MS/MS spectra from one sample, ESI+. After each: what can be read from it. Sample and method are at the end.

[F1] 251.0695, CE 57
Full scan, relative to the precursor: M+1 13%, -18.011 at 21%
56.050(18) [C3H6N+ (loss of C5H9NO5S)] 58.995(15) [C2H3S+ (loss of C6H12N2O5)] 59.049(13) [C3H7O+ (loss of C5H8N2O4S)] 70.065(5) [C4H8N+ (loss of C4H7NO5S)] 76.022(11) [C2H6NS+ (loss of C6H9NO5)] 84.044(100) [C4H6NO+ (loss of C4H9NO4S)] 86.990(5) [C3H3OS+ (loss of C5H12N2O4)] 95.049(7) [C6H7O+ (loss of C2H8N2O4S)] 98.984(52) 105.000(4) [C3H5O2S+ (loss of C5H10N2O3)] 105.045(5) [C6H5N2+ (loss of C2H10O5S)] 117.091(4) 122.027(52) [C3H8NO2S+ (loss of C5H7NO3)] 130.050(27) [C5H8NO3+ (piece *C(=O)CCC(N)C(=O)O)] 142.032(8) [C6H8NOS+ (loss of C2H7NO4)] 188.038(8) [C7H10NO3S+ (loss of CH5NO2)] 234.043(12) [C8H12NO5S+ (loss of NH3)] 251.070(32) [C8H15N2O5S+ precursor]
Interpretation: Likely gamma-Glutamylcysteine, NC(CCC(=O)NC(CS)C(=O)O)C(=O)O (C8H14N2O5S, [M+H]+). Likely class: Carboxylic acids and derivatives. Confidence 0.78. Retention time: 548 s.
Possible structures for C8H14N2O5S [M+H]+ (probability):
- gamma-Glutamylcysteine, NC(CCC(=O)NC(CS)C(=O)O)C(=O)O (0.78)
- something else (0.22)

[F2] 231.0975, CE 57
51.023(3) 53.039(7) [C4H5+ (loss of C5H10N2O5)] 55.018(1) 56.050(3) 57.070(2) 70.029(3) 70.065(100) [C4H8N+ (loss of C5H7NO5)] 74.060(4) 77.039(3) 81.033(1) 84.044(8) [C4H6NO+ (loss of C5H9NO4)] 88.039(46) [C3H6NO2+ (loss of C6H9NO3)] 95.049(14) [C6H7O+ (loss of C3H8N2O4)] 97.028(1) 98.984(2) 102.055(1) 105.045(7) [C6H5N2+ (loss of C3H10O5)] 110.023(3) 116.071(93) [C5H10NO2+ (loss of C4H5NO3)] 120.066(7) [C4H10NO3+ (loss of C5H5NO2)] 125.071(13) [C6H9N2O+ (loss of C3H6O4)] 133.050(1) 140.070(1) 141.000(14) 150.055(1) 158.027(18) 168.066(2) 171.076(23) [C7H11N2O3+ (loss of C2H4O2)] 185.092(6) [C8H13N2O3+ (loss of CH2O2)] 195.077(4) [C9H11N2O3+ (loss of 2 H2O)] 196.060(53) [C9H10NO4+ (loss of H2O + NH3)] 213.087(29) [C9H13N2O4+ (loss of H2O)] 214.070(4) 214.090(19) 231.097(60) [C9H15N2O5+ precursor]
Interpretation: Tentatively Aspartyl-proline, NC(CC(=O)O)C(=O)N1CCCC1C(=O)O or a related isomer (C9H14N2O5, [M+H]+). Likely class: Carboxylic acids and derivatives. Confidence 0.68. The spectrum may be mixed. Retention time: 549 s.
Possible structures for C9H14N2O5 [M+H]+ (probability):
- Aspartyl-proline, NC(CC(=O)O)C(=O)N1CCCC1C(=O)O (0.68)
- something else (0.32)

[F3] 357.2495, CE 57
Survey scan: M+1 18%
55.018(1) 56.050(5) [C3H6N+] 58.065(4) [C3H8N+] 60.081(2) [C3H10N+] 68.050(2) 70.065(53) [C4H8N+] 72.081(8) [C4H10N+] 82.065(2) 83.977(1) 84.081(36) [C5H10N+] 86.096(2) 96.081(6) [C6H10N+] 97.076(1) 113.071(2) 114.055(1) 124.076(8) [C7H10NO+] 129.102(1) 142.086(5) [C7H12NO2+] 142.851(1) 152.071(1) 156.102(2) 168.089(2) 173.128(1) 179.118(2) [C10H15N2O+ (loss of C7H18N2O3)] 207.112(2) 220.270(1) 229.154(6) [C11H21N2O3+ (loss of C6H12N2O)] 242.151(2) 298.176(1) 328.347(1) 328.393(1) 357.250(100) [C17H33N4O4+ precursor]
Interpretation: Ion formula probably C17H33N4O4+. A better scan would help confirm this. Confidence 0.80. Retention time: 550 s.

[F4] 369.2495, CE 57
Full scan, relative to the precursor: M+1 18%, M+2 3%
53.039(1) 56.050(1) 58.065(38) [C3H8N+] 70.065(7) [C4H8N+] 71.049(1) 81.034(1) 82.065(1) 84.081(30) [C5H10N+] 98.096(1) 116.107(5) [C6H14NO+] 124.937(1) 126.091(1) 128.107(3) [C7H14NO+] 142.948(1) 144.102(2) [C7H14NO2+] 150.091(1) 168.102(1) 213.123(1) 220.887(1) 240.171(1) 241.155(12) [C12H21N2O3+ (loss of C6H12N2O)] 256.980(1) 258.183(1) 296.197(1) 369.249(100) [C18H33N4O4+ precursor]
Interpretation: Ion formula probably C18H33N4O4+. Confidence 0.77. Retention time: 550 s.

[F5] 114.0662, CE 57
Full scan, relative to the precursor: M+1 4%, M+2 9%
68.049(2) 69.070(1) 72.044(2) [C3H6NO+ (loss of CH2N2)] 79.054(2) 86.071(8) [C3H8N3+ (loss of CO)] 94.123(1) 96.080(1) 104.082(2) 107.849(1) 114.066(100) [C4H8N3O+ precursor]
Interpretation: Tentatively Creatinine, CN1CC(=O)NC1=N or a related isomer (C4H7N3O, [M+H]+). Likely class: Carboxylic acids and derivatives. Confidence 0.52. Retention time: 551 s.
Possible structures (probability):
- Creatinine, CN1CC(=O)NC1=N as [M+H]+ (0.46)
- Creatine, CN(CC(=O)O)C(=N)N as [M+H-H2O]+ (0.07)
- something else (0.47)

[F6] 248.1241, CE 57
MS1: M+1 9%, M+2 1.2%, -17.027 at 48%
56.050(37) [C3H6N+ (loss of C6H12N2O5)] 57.034(7) [C3H5O+ (loss of C6H13N3O4)] 58.065(2) 68.049(2) 72.081(3) 74.060(100) [C3H8NO+ (loss of C6H10N2O4)] 81.016(2) 84.044(95) [C4H6NO+ (loss of C5H12N2O4)] 85.028(2) 101.071(10) [C4H9N2O+ (loss of C5H9NO4)] 119.082(10) [C4H11N2O2+ (loss of C5H7NO3)] 125.039(2) 130.050(75) [C5H8NO3+ (loss of C4H10N2O2)] 147.076(69) [C5H11N2O3+ (loss of C4H7NO2)] 150.039(2) 150.054(2) 169.061(3) 170.045(25) [C7H8NO4+ (loss of C2H10N2O)] 195.077(2) 211.962(2) 213.087(11) [C9H13N2O4+ (loss of H2O + NH3)] 230.113(19) [C9H16N3O4+ (loss of H2O)] 231.097(22) [C9H15N2O5+ (loss of NH3)] 248.124(88) [C9H18N3O5+ precursor]
Interpretation: Tentatively H-thr-gln-oh, CC(O)C(N)C(=O)NC(CCC(N)=O)C(=O)O or a related isomer (C9H17N3O5, [M+H]+). Likely class: Carboxylic acids and derivatives. Confidence 0.57. Retention time: 551 s.
Possible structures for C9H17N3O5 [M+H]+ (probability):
- H-thr-gln-oh, CC(O)C(N)C(=O)NC(CCC(N)=O)C(=O)O (0.57)
- something else (0.43)

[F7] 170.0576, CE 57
56.050(6) [C3H6N+ (loss of CH7O4P)] 57.058(2) 68.050(2) 70.065(5) [C4H8N+ (loss of H5O4P)] 72.081(100) [C4H10N+ (piece *CCN(C)C)] 81.045(5) 83.060(9) 96.068(6) 97.076(3) 109.076(8) 124.087(51) 170.058(8) [C4H13NO4P+ precursor]
Interpretation: Likely Demanyl phosphate, CN(C)CCOP(=O)(O)O (C4H12NO4P, [M+H]+). Likely class: Organic phosphoric acids and derivatives. Confidence 0.79. The spectrum may be mixed. Retention time: 552 s.
Possible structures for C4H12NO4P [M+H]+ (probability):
- Demanyl phosphate, CN(C)CCOP(=O)(O)O (0.79)
- something else (0.21)

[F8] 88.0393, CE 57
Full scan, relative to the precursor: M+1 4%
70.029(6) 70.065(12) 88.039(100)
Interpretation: Ion formula C3H6NO2+; adduct and structure open. A better scan would help confirm this. Retention time: 552 s.

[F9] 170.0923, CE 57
56.050(5) [C3H6N+ (loss of C4H6N2O2)] 57.057(2) 68.050(2) 70.065(5) [C4H8N+ (loss of C3H4N2O2)] 72.081(100) [C4H10N+ (loss of C3H2N2O2)] 81.045(4) [C4H5N2+ (loss of C3H7NO2)] 83.060(8) [C4H7N2+ (loss of C3H5NO2)] 96.068(5) 97.076(3) 109.076(7) [C6H9N2+ (loss of CH3NO2)] 124.087(45) [C6H10N3+ (loss of CH2O2)] 170.092(14) [C7H12N3O2+ precursor]
Interpretation: C7H12N3O2+; most likely C7H11N3O2 as [M+H]+. No structure assigned. Confidence 0.88. The spectrum may be mixed. Retention time: 552 s.
Possible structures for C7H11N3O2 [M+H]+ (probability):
- 1-Methyl-L-histidine, Cn1cnc(CC(N)C(=O)O)c1 (0.22)
- something else (0.78)

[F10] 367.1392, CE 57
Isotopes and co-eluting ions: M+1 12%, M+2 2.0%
56.050(3) 58.065(2) 60.081(11) [C3H10N+] 71.073(15) 86.096(42) [C5H12N+] 98.984(28) [H4O4P+] 104.107(47) [C5H14NO+] 125.000(26) [C2H6O4P+] 184.073(100) [C5H15NO4P+ (loss of C5H14NO4P)] 198.089(1) 367.139(14) [C10H29N2O8P2+ precursor]
Interpretation: Ion formula probably C10H29N2O8P2+. Confidence 0.64. Retention time: 552 s.

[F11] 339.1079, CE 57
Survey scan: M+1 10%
56.050(3) 58.065(1) 60.081(6) [C3H10N+] 71.073(9) 72.081(3) 84.081(1) 86.096(25) [C5H12N+] 98.984(17) [H4O4P+] 104.107(1) 125.000(15) [C2H6O4P+] 170.057(3) 184.073(100) [C5H15NO4P+ (loss of C3H10NO4P)]
Interpretation: Likely Demanyl phosphate, CN(C)CCOP(=O)(O)O (C4H12NO4P, [2M+H]+). Likely class: Organic phosphoric acids and derivatives. Another ion of the same compound would help confirm this. Confidence 0.76. Retention time: 552 s.

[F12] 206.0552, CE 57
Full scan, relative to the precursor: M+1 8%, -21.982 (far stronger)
55.054(1) 56.050(5) [C3H6N+ (loss of C2H8NaO4P)] 58.065(21) [C3H8N+ dimethyliminium] 59.073(1) 60.081(5) [C3H10N+ protonated trimethylamine] 67.054(1) 70.065(16) [C4H8N+ (loss of CH6NaO4P)] 71.073(12) 84.081(19) [C5H10N+ (loss of H4NaO4P)] 86.096(30) [C5H12N+ (loss of H2NaO4P)] 128.107(1) 138.092(2) 146.982(100) [C2H5NaO4P+ (loss of C3H9N)] 164.993(1) 185.128(1) 206.055(72) [C5H14NNaO4P+ precursor]
Interpretation: Likely Phosphocholine, C[N+](C)(C)CCOP(=O)([O-])O (C5H14NO4P, [M+Na]+). Confidence 0.71. Retention time: 552 s.
Possible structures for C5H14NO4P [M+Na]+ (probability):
- Phosphocholine, C[N+](C)(C)CCOP(=O)([O-])O (0.71)
- something else (0.29)

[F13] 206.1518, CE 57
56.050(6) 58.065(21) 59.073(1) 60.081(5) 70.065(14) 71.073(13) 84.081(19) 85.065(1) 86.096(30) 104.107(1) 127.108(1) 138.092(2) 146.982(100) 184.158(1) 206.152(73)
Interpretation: Reads as multiply charged ion. Another ion of the same compound would help confirm this. Confidence 0.90. The spectrum may be mixed. Retention time: 553 s.

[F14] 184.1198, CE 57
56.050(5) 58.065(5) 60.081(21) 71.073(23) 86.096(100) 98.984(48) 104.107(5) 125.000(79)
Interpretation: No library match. Formula: undetermined. Small ions: 104.107 C5H14NO+, 60.081 C3H10N+. The spectrum may be mixed. Retention time: 553 s.

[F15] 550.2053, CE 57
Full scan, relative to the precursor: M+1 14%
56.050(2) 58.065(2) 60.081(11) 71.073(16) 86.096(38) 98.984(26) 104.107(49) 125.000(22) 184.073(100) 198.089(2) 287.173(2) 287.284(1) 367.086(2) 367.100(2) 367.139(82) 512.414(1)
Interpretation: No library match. Candidate ion formulas, none certain: C23H37NO12P+, score 0.52. Under C23H37NO12P+: fragments: 367.139 C18H23O8+, 184.073 C5H15NO4P+, 125.000 C2H6O4P+, 104.107 C5H14NO+, 98.984 H4O4P+, 86.096 C5H12N+, 60.081 C3H10N+. Retention time: 553 s.

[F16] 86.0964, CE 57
56.050(23) [C3H6N+ (loss of C2H6)] 58.065(3) 64.004(1) 70.065(5) [C4H8N+ (loss of CH4)] 71.073(100) 74.047(2) 86.096(98) [C5H12N+ precursor]
Interpretation: Ion formula C5H12N+; adduct and structure open. A better scan would help confirm this. Confidence 0.98. Retention time: 553 s.

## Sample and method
Organism: Homo sapiens
Acquired on: Thermo Q Exactive HF hybrid Orbitrap
Strain: A549
Material: A549 cells
Treatment: mock infection (DMEM only)
Time: 4 days
This injection: genotype: Human
Data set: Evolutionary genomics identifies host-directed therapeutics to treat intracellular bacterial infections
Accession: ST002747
